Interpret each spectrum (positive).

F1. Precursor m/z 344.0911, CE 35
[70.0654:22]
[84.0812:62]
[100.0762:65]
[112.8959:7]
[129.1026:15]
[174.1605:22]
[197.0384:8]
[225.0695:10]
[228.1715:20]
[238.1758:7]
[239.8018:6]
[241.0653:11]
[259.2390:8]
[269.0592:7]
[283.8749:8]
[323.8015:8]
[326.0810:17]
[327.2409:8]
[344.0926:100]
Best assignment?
No confident match or formula. The spectrum may be mixed. RT = 6.0 min

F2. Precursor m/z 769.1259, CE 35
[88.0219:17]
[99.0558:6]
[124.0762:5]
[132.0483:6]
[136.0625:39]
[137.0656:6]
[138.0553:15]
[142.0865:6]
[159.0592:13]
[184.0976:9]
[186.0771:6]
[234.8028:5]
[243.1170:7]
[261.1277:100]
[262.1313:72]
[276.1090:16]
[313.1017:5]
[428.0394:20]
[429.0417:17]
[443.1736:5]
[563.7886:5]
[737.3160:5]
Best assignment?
Likely Coenzyme a, CC(C)(COP(=O)(O)OP(=O)(O)OCC1OC(n2cnc3c(N)ncnc32)C(O)C1OP(=O)(O)O)C(O)C(=O)NCCC(=O)NCCS (C21H36N7O16P3S, [M+H]+). The selected precursor is its M+1 isotope peak. Estimated probability 0.86. RT = 6.0 min

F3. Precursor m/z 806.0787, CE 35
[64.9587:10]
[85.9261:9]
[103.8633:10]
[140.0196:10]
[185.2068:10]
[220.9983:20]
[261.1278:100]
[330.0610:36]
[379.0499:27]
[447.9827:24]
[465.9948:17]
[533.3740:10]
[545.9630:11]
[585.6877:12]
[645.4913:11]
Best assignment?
Likely Coenzyme a, CC(C)(COP(=O)(O)OP(=O)(O)OCC1OC(n2cnc3c(N)ncnc32)C(O)C1OP(=O)(O)O)C(O)C(=O)NCCC(=O)NCCS (C21H36N7O16P3S, [M+K]+). A better scan would help confirm this. Estimated probability 0.89. RT = 6.0 min.
Peaks:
- 140.0196 C2H6NO6+
Ranked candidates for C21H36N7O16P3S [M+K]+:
- Coenzyme a, CC(C)(COP(=O)(O)OP(=O)(O)OCC1OC(n2cnc3c(N)ncnc32)C(O)C1OP(=O)(O)O)C(O)C(=O)NCCC(=O)NCCS (89%)
- other (11%)

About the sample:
Species: Vibrio cholerae
Mass spectrometer: Thermo Fusion Orbitrap
Strain: N16961 background
Material: bacterial cells
Method: hilic pos
Run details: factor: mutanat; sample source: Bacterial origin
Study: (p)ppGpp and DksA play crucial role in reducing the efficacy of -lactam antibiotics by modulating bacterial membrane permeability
